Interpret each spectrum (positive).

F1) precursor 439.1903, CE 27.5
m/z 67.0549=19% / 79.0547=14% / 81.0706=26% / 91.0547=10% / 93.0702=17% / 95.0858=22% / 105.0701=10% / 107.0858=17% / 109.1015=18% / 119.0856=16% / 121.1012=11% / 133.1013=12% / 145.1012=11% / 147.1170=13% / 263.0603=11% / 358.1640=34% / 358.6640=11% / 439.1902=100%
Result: Fragments with one fitting formula: 147.1170 C11H15+, 145.1012 C11H13+, 133.1013 C10H13+, 121.1012 C9H13+, 119.0856 C9H11+, 109.1015 C8H13+, 107.0858 C8H11+, 105.0701 C8H9+, 95.0858 C7H11+, 93.0702 C7H9+, 91.0547 C7H7+, 81.0706 C6H9+, 79.0547 C6H7+, 67.0549 C5H7+. Commonly read as 91.0547 (benzyl or tropylium), though other structures fit.

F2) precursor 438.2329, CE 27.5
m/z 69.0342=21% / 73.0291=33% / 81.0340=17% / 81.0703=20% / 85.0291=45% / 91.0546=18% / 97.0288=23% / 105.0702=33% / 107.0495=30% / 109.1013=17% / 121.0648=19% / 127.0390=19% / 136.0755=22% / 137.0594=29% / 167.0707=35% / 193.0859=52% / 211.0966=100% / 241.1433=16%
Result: Ion formula probably C19H36NO10+.
Fragment ions: 241.1433 = C13H21O4+; 211.0966 = C11H15O4+; 193.0859 = C11H13O3+; 167.0707 = C9H11O3+; 137.0594 = C8H9O2+; 127.0390 = C6H7O3+; 121.0648 = C8H9O+; 109.1013 = C8H13+; 107.0495 = C7H7O+; 105.0702 = C8H9+; 97.0288 = C5H5O2+; 91.0546 = C7H7+; 85.0291 = C4H5O2+; 81.0703 = C6H9+; 81.0340 = C5H5O+; 73.0291 = C3H5O2+; 69.0342 = C4H5O+

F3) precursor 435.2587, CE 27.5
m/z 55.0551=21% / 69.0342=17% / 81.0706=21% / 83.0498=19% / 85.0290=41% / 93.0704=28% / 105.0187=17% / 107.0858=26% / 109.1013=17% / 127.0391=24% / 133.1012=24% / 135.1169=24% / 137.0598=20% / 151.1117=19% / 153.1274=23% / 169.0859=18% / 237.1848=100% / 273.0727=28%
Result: Ion C21H39O9+, likely [M+H]+ of C21H38O9; structure open.
Fragment ions: 237.1848 = C15H25O2+; 169.0859 = C9H13O3+; 153.1274 = C10H17O+; 151.1117 = C10H15O+; 137.0598 = C8H9O2+; 135.1169 = C10H15+; 133.1012 = C10H13+; 127.0391 = C6H7O3+; 109.1013 = C8H13+; 107.0858 = C8H11+; 105.0187 = C3H5O4+; 93.0704 = C7H9+; 85.0290 = C4H5O2+; 83.0498 = C5H7O+; 81.0706 = C6H9+; 69.0342 = C4H5O+; 55.0551 = C4H7+

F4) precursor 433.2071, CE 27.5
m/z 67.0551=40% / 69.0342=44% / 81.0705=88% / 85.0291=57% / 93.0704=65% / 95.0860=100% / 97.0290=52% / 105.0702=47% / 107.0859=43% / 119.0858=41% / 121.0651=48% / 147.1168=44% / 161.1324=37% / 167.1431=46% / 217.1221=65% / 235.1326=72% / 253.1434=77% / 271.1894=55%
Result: Ion formula probably C20H33O10+.
Fragment ions: 253.1434 = C14H21O4+; 235.1326 = C14H19O3+; 217.1221 = C14H17O2+; 167.1431 = C11H19O+; 161.1324 = C12H17+; 147.1168 = C11H15+; 121.0651 = C8H9O+; 119.0858 = C9H11+; 107.0859 = C8H11+; 105.0702 = C8H9+; 97.0290 = C5H5O2+; 95.0860 = C7H11+; 93.0704 = C7H9+; 85.0291 = C4H5O2+; 81.0705 = C6H9+; 69.0342 = C4H5O+; 67.0551 = C5H7+

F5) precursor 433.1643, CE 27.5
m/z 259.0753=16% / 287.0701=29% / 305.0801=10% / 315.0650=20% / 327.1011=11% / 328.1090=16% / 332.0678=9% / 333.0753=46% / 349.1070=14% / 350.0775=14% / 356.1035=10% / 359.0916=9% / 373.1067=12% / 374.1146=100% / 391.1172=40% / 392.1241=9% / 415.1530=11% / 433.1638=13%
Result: Mass differences fit C3H6 to 391.1172. Ranked ion formulas (unconfirmed): C18H29N2O8S+ (100% of fragment height).

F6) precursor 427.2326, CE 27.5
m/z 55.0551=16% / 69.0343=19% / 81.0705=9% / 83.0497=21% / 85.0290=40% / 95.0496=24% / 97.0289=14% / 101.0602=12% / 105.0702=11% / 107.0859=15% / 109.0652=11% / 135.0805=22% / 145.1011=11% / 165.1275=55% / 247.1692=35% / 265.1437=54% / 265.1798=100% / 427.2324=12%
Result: Ion C22H35O8+, likely [M+H]+ of C22H34O8; structure open.
Fragment ions: 427.2324 = precursor; 265.1798 = C16H25O3+; 265.1437 = C15H21O4+; 247.1692 = C16H23O2+; 165.1275 = C11H17O+; 145.1011 = C11H13+; 135.0805 = C9H11O+; 109.0652 = C7H9O+; 107.0859 = C8H11+; 105.0702 = C8H9+; 101.0602 = C5H9O2+; 97.0289 = C5H5O2+; 95.0496 = C6H7O+; 85.0290 = C4H5O2+; 83.0497 = C5H7O+; 81.0705 = C6H9+; 69.0343 = C4H5O+; 55.0551 = C4H7+

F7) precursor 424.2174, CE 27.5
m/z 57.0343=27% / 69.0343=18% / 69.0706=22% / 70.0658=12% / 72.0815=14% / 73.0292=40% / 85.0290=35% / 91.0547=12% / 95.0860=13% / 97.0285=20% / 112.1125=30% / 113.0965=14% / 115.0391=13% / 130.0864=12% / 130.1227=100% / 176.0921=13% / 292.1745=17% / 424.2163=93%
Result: Ion formula probably C18H34NO10+.
Fragment ions: 424.2163 = precursor; 176.0921 = C7H14NO4+; 130.1227 = C7H16NO+; 130.0864 = C6H12NO2+; 115.0391 = C5H7O3+; 113.0965 = C7H13O+; 112.1125 = C7H14N+; 97.0285 = C5H5O2+; 95.0860 = C7H11+; 91.0547 = C7H7+; 85.0290 = C4H5O2+; 73.0292 = C3H5O2+; 72.0815 = C4H10N+; 70.0658 = C4H8N+; 69.0706 = C5H9+; 69.0343 = C4H5O+; 57.0343 = C3H5O+

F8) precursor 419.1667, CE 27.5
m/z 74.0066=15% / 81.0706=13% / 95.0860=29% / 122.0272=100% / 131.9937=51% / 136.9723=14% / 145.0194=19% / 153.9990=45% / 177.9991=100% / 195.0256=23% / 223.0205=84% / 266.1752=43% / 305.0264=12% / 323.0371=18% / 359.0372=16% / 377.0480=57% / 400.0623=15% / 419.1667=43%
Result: Ion formula probably C18H31N2O5S2+.
Fragment ions: 419.1667 = precursor; 305.0264 = C10H13N2O5S2+; 266.1752 = C15H24NO3+; 223.0205 = C6H11N2O3S2+; 177.9991 = C5H8NO2S2+; 153.9990 = C3H8NO2S2+; 136.9723 = C3H5O2S2+; 122.0272 = C3H8NO2S+; 95.0860 = C7H11+; 81.0706 = C6H9+; 74.0066 = C2H4NS+
Chance of each structure for C18H30N2O5S2 [M+H]+: 0.32 CCCC1CCCCCCC(O)C(=O)NC2CSSCC(NC2=O)C(=O)O1; 0.09 CCCC1CCCCCC(O)CC(=O)NC2CSSCC(NC2=O)C(=O)O1; 0.59 other

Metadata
Species named by the depositors: Lespedeza thunbergii subsp. Formosa
Mass spectrometer: Q Exactive
Title: Reference metabolome of Lespedeza thunbergii subsp. Formosa, several tissues, redundant spectra removed
